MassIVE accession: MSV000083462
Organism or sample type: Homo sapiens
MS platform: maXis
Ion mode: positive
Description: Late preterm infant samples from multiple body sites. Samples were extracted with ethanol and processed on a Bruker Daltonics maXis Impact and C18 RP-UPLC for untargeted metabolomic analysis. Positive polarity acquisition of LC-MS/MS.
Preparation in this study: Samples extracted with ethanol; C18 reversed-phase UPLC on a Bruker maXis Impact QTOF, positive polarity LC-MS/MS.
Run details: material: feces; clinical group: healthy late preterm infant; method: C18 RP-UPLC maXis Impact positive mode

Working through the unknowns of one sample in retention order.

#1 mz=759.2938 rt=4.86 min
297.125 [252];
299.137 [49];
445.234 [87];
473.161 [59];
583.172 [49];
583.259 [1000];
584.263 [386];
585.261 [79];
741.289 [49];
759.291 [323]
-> Best ion formula, uncertain: C39H43N4O12+. This scan alone may not settle the call. (p = 0.73)

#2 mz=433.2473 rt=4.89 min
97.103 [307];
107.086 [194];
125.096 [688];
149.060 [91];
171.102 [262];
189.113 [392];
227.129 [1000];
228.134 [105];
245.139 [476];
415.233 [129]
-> Probably not a sample metabolite as such: magnesium adduct ion, MgC18H39N3O5S+. (p = 0.54)

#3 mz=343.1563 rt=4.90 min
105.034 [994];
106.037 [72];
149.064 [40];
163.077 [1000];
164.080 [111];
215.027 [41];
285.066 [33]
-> [M+H]+ of C20H22O5; best candidate, uncertain: Di(propylene glycol) dibenzoate, CC(COCC(C)OC(=O)c1ccccc1)OC(=O)c1ccccc1. (p = 0.60).
Chance of each structure for C20H22O5 [M+H]+: 60% Di(propylene glycol) dibenzoate, CC(COCC(C)OC(=O)c1ccccc1)OC(=O)c1ccccc1 | 11% 2-(2-benzoyloxypropoxy)propyl benzoate, CC(COC(=O)c1ccccc1)OCC(C)OC(=O)c1ccccc1 | 10% 3-(3-benzoyloxypropoxy)propyl benzoate, O=C(OCCCOCCCOC(=O)c1ccccc1)c1ccccc1 | 9% 2-(1-benzoyloxypropan-2-yloxy)propyl benzoate, CC(COC(=O)c1ccccc1)OC(C)COC(=O)c1ccccc1 | 10% not listed
Assigned peaks: m/z 105.034 C7H5O+ | m/z 163.077 C10H11O2+ (C10H12O3 lost)

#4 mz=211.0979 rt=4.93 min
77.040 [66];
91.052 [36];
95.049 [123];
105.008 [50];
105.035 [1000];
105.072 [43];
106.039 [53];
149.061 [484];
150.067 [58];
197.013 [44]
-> [M+H]+ of C11H14O4, probably 2-(2-Hydroxyethoxy)ethyl benzoate, O=C(OCCOCCO)c1ccccc1. (p = 0.74).
Chance of each structure for C11H14O4 [M+H]+: 74% 2-(2-Hydroxyethoxy)ethyl benzoate, O=C(OCCOCCO)c1ccccc1 | 26% not listed
Assigned peaks: m/z 77.040 C6H5+ phenyl | m/z 95.049 C6H7O+ (C5H8O3 lost) | m/z 105.035 C7H5O+ benzoyl | m/z 149.061 C9H9O2+ (C2H6O2 lost)

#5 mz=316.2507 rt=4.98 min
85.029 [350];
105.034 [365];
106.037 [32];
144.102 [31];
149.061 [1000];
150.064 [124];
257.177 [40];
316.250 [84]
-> Best ion formula, uncertain: C17H34NO4+. (p = 0.69).
Assigned peaks: m/z 85.029 C4H5O2+ | m/z 105.034 C7H5O+ | m/z 149.061 C9H9O2+ (C8H25NO2 lost) | m/z 257.177 C14H25O4+ (C3H9N lost) | m/z 316.250 C17H34NO4+ (precursor)

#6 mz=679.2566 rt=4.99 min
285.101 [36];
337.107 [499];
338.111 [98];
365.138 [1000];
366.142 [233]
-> Formula candidates: C33H43O15+ (100% of fragment height); C31H44NaO15+ (100% of fragment height); C40H39O10+ (96% of fragment height).

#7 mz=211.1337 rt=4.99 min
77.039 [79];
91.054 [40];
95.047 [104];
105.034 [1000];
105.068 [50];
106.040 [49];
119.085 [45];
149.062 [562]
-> Ion C12H19O3+, likely [M+H]+ of C12H18O3; structure open. This scan alone may not settle the call. (p = 0.74).
Assigned peaks: m/z 77.039 C6H5+ (C6H14O3 lost) | m/z 91.054 C7H7+ (C5H12O3 lost) | m/z 105.034 C7H5O+ (C5H14O2 lost) | m/z 119.085 C9H11+ (C3H8O3 lost) | m/z 149.062 C9H9O2+ (C3H10O lost)

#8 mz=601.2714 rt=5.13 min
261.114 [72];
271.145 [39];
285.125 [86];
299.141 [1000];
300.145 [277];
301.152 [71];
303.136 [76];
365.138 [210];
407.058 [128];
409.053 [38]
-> Ion C33H37N4O7+, likely [M+H]+ of C33H36N4O7; structure open. Class: Tetrapyrroles and derivatives. (p = 0.73).
Chance of each structure for C33H36N4O7 [M+H]+: 10% C=CC1=C(C)C(=Cc2[nH]c(Cc3[nH]c(C=C4NC(=O)C(C)=C4C=C)c(C)c3CCC(=O)O)c(CCC(=O)O)c2C)[NH+]([O-])C1=O | 7% C=CC1=C(C)C(=Cc2[nH]c(Cc3[nH]c(C=C4NC(=O)C(C)=C4C4CO4)c(C)c3CCC(=O)O)c(CCC(=O)O)c2C)NC1=O (in silico) | 3% C=CC1=C(C)C(=O)NC1=Cc1[nH]c(Cc2[nH]c(C=C3NC(=O)C(C4CO4)=C3C)c(C)c2CCC(=O)O)c(CCC(=O)O)c1C (in silico) | 80% not listed
Assigned peaks: m/z 285.125 C16H17N2O3+ | m/z 301.152 C12H21N4O5+

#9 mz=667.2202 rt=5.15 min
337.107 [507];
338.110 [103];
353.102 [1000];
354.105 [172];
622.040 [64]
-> Formula candidates: C31H39O16+ (92% of fragment height); C29H40NaO16+ (92% of fragment height).

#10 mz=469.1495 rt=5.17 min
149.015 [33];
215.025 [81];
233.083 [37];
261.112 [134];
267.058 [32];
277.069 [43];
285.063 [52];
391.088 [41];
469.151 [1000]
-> Ion C23H26NaO9+, likely [M+Na]+ of C23H26O9; structure open. This scan alone may not settle the call. (p = 0.82).
Chance of each structure for C23H26O9 [M+Na]+: 18% O=C(OCCOCCOC(=O)c1ccccc1C(=O)OCCOCCO)c1ccccc1 (in silico) | 82% not listed
Assigned peaks: m/z 233.083 C13H13O4+ | m/z 285.063 C12H13O8+ (C11H13NaO lost) | m/z 469.151 C23H26NaO9+ (precursor)

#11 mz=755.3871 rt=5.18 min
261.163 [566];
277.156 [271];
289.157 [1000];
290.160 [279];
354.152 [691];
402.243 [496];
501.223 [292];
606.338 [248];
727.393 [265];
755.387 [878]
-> Best ion formula, uncertain: C38H55N6O8S+. This scan alone may not settle the call. (p = 0.72).
Assigned peaks: m/z 727.393 C37H55N6O7S+ (CO lost) | m/z 755.387 C38H55N6O8S+ (precursor)

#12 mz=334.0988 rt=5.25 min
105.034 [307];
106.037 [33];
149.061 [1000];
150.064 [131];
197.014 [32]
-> Unknown.

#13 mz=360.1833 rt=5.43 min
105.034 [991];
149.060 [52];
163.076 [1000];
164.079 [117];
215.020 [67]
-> [M+NH4]+ of C20H22O5; best candidate, uncertain: Di(propylene glycol) dibenzoate, CC(COCC(C)OC(=O)c1ccccc1)OC(=O)c1ccccc1. Class: Benzene and substituted derivatives. (p = 0.63).
Chance of each structure for C20H22O5 [M+NH4]+: 63% Di(propylene glycol) dibenzoate, CC(COCC(C)OC(=O)c1ccccc1)OC(=O)c1ccccc1 | 14% 2-(2-benzoyloxypropoxy)propyl benzoate, CC(COC(=O)c1ccccc1)OCC(C)OC(=O)c1ccccc1 | 6% 2-(1-benzoyloxypropan-2-yloxy)propyl benzoate, CC(COC(=O)c1ccccc1)OC(C)COC(=O)c1ccccc1 | 4% 3-(3-benzoyloxypropoxy)propyl benzoate, O=C(OCCCOCCCOC(=O)c1ccccc1)c1ccccc1 | 13% not listed
Assigned peaks: m/z 105.034 C7H5O+ | m/z 149.060 C9H9O2+ | m/z 163.076 C10H11O2+ (C10H15NO3 lost)

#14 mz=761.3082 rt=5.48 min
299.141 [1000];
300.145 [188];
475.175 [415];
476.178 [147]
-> [M+H]+ of C39H44N4O12; a weak lead is Bilirubin glucuronide, C=CC1=C(C)C(=Cc2[nH]c(Cc3[nH]c(C=C4NC(=O)C(C)=C4C=C)c(C)c3CCC(=O)O)c(CCC(=O)OC3OC(C(=O)O)C(O)C(O)C3O)c2C)NC1=O or something close to it. Class: Tetrapyrroles and derivatives. (p = 0.53).
Chance of each structure for C39H44N4O12 [M+H]+: 23% Bilirubin glucuronide, C=CC1=C(C)C(=Cc2[nH]c(Cc3[nH]c(C=C4NC(=O)C(C)=C4C=C)c(C)c3CCC(=O)O)c(CCC(=O)OC3OC(C(=O)O)C(O)C(O)C3O)c2C)NC1=O | 21% mono(glucosyluronic acid)bilirubin, C=CC1=C(C)C(=Cc2[nH]c(Cc3[nH]c(C=C4NC(=O)C(C)=C4C=C)c(C)c3CCC(=O)OC3OC(C(=O)O)C(O)C(O)C3O)c(CCC(=O)O)c2C)NC1=O | 3% C=CC1=C(C)C(=Cc2[nH]c(Cc3[nH]c(C=C4NC(=O)C(C)=C4C=C)c(C)c3CCC(=O)O)c(CCC(=O)OC3C(O)C(O)OC(C(=O)O)C3O)c2C)NC1=O | 3% C=CC1=C(C)C(=Cc2[nH]c(Cc3[nH]c(C=C4NC(=O)C(C)=C4C=C)c(C)c3CCC(=O)O)c(CCC(=O)OC3C(O)OC(C(=O)O)C(O)C3O)c2C)NC1=O | 50% not listed

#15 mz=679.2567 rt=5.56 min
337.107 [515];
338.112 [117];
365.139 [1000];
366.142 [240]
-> Formula candidates: C31H44NaO15+ (100% of fragment height).

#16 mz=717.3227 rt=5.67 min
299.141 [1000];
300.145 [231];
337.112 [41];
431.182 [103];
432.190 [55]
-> Formula candidates: C30H53O19+ (100% of fragment height).

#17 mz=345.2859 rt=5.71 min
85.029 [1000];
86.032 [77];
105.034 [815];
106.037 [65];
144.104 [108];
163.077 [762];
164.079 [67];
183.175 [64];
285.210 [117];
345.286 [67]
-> Best ion formula, uncertain: C19H38NO4+. The selected precursor is its M+1 isotope peak. (p = 0.60)

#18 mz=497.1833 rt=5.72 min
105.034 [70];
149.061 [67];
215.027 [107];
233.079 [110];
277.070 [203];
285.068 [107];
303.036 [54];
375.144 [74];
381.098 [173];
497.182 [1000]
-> Ion C25H30NaO9+, likely [M+Na]+ of C25H30O9; structure open. This scan alone may not settle the call. (p = 0.81).
Assigned peaks: m/z 105.034 C7H5O+ | m/z 149.061 C9H9O2+ | m/z 381.098 C19H18NaO7+ (C6H12O2 lost) | m/z 497.182 C25H30NaO9+ (precursor)

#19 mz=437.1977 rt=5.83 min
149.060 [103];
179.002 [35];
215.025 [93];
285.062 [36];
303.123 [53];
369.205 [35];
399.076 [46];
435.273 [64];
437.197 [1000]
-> Best ion formula, uncertain: C24H30NaO6+. This scan alone may not settle the call.

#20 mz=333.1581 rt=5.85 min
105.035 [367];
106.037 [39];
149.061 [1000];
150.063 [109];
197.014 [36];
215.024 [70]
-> Best ion formula, uncertain: C16H21N4O4+. The call may need more than this one scan. (p = 0.53).
Chance of each structure for C16H20N4O4 [M+H]+: 27% Glutaminyl-tryptophan, NC(=O)CCC(N)C(=O)NC(Cc1c[nH]c2ccccc12)C(=O)O | 73% not listed
Assigned peaks: m/z 105.035 C7H5O+ | m/z 149.061 C9H9O2+ (C7H12N4O2 lost)

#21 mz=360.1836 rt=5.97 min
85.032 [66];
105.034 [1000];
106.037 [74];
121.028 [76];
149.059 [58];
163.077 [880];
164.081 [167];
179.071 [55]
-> [M+NH4]+ of C20H22O5; best candidate, uncertain: Di(propylene glycol) dibenzoate, CC(COCC(C)OC(=O)c1ccccc1)OC(=O)c1ccccc1. (p = 0.62).
Chance of each structure for C20H22O5 [M+NH4]+: 62% Di(propylene glycol) dibenzoate, CC(COCC(C)OC(=O)c1ccccc1)OC(=O)c1ccccc1 | 14% 2-(2-benzoyloxypropoxy)propyl benzoate, CC(COC(=O)c1ccccc1)OCC(C)OC(=O)c1ccccc1 | 6% 2-(1-benzoyloxypropan-2-yloxy)propyl benzoate, CC(COC(=O)c1ccccc1)OC(C)COC(=O)c1ccccc1 | 4% 3-(3-benzoyloxypropoxy)propyl benzoate, O=C(OCCCOCCCOC(=O)c1ccccc1)c1ccccc1 | 14% not listed
Assigned peaks: m/z 105.034 C7H5O+ | m/z 121.028 C7H5O2+ | m/z 149.059 C9H9O2+ | m/z 163.077 C10H11O2+ (C10H15NO3 lost) | m/z 179.071 C10H11O3+ (C10H15NO2 lost)

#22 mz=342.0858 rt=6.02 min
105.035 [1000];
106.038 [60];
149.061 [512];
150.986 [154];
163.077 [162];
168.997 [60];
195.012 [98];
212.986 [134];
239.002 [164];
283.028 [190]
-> No confident match or formula.

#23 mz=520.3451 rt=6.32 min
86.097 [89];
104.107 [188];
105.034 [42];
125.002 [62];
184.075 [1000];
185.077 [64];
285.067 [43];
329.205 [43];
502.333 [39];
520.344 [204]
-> Ion C26H51NO7P+, likely [M+H]+ of C26H50NO7P; structure open. Class: Glycerophospholipids. (p = 0.96).
Assigned peaks: m/z 86.097 C5H12N+ | m/z 104.107 C5H14NO+ | m/z 105.034 C7H5O+ | m/z 125.002 C2H6O4P+ | m/z 520.344 C26H51NO7P+ (precursor)

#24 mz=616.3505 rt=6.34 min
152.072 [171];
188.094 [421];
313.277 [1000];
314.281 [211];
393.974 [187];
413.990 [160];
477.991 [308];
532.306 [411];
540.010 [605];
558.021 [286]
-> Ion C27H55NO12P+, likely [M+H]+ of C27H54NO12P; structure open. Class: Glycerophospholipids. This scan alone may not settle the call. (p = 0.85).
Chance of each structure for C27H54NO12P [M+H]+: 37% CCCCCCCCCCCCCCCC(=O)OCC(O)COP(=O)(O)OCCNCC1(O)OCC(O)C(O)C1O | 12% CCCCCCCCCCCCCCCC(=O)OC(CO)COP(=O)(O)OCCNCC1(O)OCC(O)C(O)C1O | 51% not listed
Assigned peaks: m/z 152.072 C8H10NO2+ | m/z 188.094 C8H14NO4+ | m/z 313.277 C19H37O3+ | m/z 532.306 C26H47NO8P+ (CH8O4 lost)

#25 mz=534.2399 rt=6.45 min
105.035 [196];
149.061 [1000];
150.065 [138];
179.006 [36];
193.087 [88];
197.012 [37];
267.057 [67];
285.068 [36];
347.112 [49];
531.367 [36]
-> Ion C27H36NO10+, likely [M+NH4]+ of C27H32O10; structure open. This scan alone may not settle the call. (p = 0.80).
Chance of each structure for C27H32O10 [M+NH4]+: 12% O=C(CCCC(=O)OCCOCCOC(=O)c1ccccc1)OCCOCCOC(=O)c1ccccc1 (in silico) | 88% not listed
Assigned peaks: m/z 105.035 C7H5O+ | m/z 149.061 C9H9O2+ | m/z 193.087 C11H13O3+ | m/z 347.112 C18H19O7+ (C9H17NO3 lost)

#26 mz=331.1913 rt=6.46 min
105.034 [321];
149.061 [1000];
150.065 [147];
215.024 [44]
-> [M+Na]+ of C18H28O4; best candidate, uncertain: 2-(2-heptoxyethoxy)ethyl benzoate, CCCCCCCOCCOCCOC(=O)c1ccccc1. (p = 0.58).
Chance of each structure for C18H28O4 [M+Na]+: 58% 2-(2-heptoxyethoxy)ethyl benzoate, CCCCCCCOCCOCCOC(=O)c1ccccc1 | 42% not listed
Assigned peaks: m/z 105.034 C7H5O+ | m/z 149.061 C9H9O2+ (C9H19NaO2 lost)

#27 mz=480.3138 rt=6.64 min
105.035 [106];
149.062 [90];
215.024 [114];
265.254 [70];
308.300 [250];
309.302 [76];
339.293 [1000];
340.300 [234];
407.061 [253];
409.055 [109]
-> Composition C23H47NO7P+; not identified further. Class: Glycerophospholipids. This scan alone may not settle the call. (p = 0.95).
Assigned peaks: m/z 105.035 C7H5O+ | m/z 149.062 C9H9O2+ | m/z 265.254 C18H33O+ | m/z 339.293 C21H39O3+ (C2H8NO4P lost)

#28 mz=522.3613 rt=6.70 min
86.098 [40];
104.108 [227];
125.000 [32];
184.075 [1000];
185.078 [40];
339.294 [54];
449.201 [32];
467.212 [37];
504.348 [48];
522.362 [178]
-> Composition C26H53NO7P+; not identified further. Class: Glycerophospholipids. This scan alone may not settle the call. (p = 0.91).
Assigned peaks: m/z 86.098 C5H12N+ | m/z 104.108 C5H14NO+ | m/z 504.348 C26H51NO6P+ (H2O lost) | m/z 522.362 C26H53NO7P+ (precursor)

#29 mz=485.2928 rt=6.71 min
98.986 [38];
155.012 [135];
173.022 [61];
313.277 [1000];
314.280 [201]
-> A weak lead: LPG 16:0, C22H45O9P, [M+H]+. This scan alone may not settle the call. (p = 0.69).
Assigned peaks: m/z 313.277 C19H37O3+ (C3H9O6P lost)

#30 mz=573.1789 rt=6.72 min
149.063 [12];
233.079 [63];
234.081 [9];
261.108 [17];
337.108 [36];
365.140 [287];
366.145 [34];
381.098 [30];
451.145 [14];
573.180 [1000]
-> Ion C30H30NaO10+, likely [M+Na]+ of C30H30O10; structure open. (p = 0.76).
Chance of each structure for C30H30O10 [M+Na]+: 21% O=C(OCCOCCOC(=O)c1ccccc1C(=O)OCCOCCOC(=O)c1ccccc1)c1ccccc1 (in silico) | 79% not listed
Assigned peaks: m/z 261.108 C13H18NaO4+ | m/z 451.145 C25H23O8+ (C5H7NaO2 lost) | m/z 573.180 C30H30NaO10+ (precursor)

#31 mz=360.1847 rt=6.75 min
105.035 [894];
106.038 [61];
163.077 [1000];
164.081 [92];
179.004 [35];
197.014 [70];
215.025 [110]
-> [M+NH4]+ of C20H22O5; best candidate, uncertain: Di(propylene glycol) dibenzoate, CC(COCC(C)OC(=O)c1ccccc1)OC(=O)c1ccccc1. (p = 0.62).
Chance of each structure for C20H22O5 [M+NH4]+: 62% Di(propylene glycol) dibenzoate, CC(COCC(C)OC(=O)c1ccccc1)OC(=O)c1ccccc1 | 14% 2-(2-benzoyloxypropoxy)propyl benzoate, CC(COC(=O)c1ccccc1)OCC(C)OC(=O)c1ccccc1 | 6% 2-(1-benzoyloxypropan-2-yloxy)propyl benzoate, CC(COC(=O)c1ccccc1)OC(C)COC(=O)c1ccccc1 | 4% 3-(3-benzoyloxypropoxy)propyl benzoate, O=C(OCCCOCCCOC(=O)c1ccccc1)c1ccccc1 | 14% not listed
Assigned peaks: m/z 105.035 C7H5O+ | m/z 163.077 C10H11O2+ (C10H15NO3 lost)

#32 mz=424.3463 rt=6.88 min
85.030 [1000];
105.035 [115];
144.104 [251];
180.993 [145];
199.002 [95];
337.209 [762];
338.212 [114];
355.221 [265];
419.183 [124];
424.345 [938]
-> Composition C25H46NO4+; not identified further.

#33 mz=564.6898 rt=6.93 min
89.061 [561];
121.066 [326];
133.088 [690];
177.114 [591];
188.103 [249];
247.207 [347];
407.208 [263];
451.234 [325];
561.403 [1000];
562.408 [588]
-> Small ions: 89.061 C4H9O2+. Commonly read as 89.061 (polyethylene glycol unit), though other structures fit.

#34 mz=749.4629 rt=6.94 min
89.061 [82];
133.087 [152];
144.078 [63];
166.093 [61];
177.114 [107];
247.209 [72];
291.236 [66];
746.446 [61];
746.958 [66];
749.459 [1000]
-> Small ions: 89.061 C4H9O2+. Commonly read as 89.061 (polyethylene glycol unit), though other structures fit.
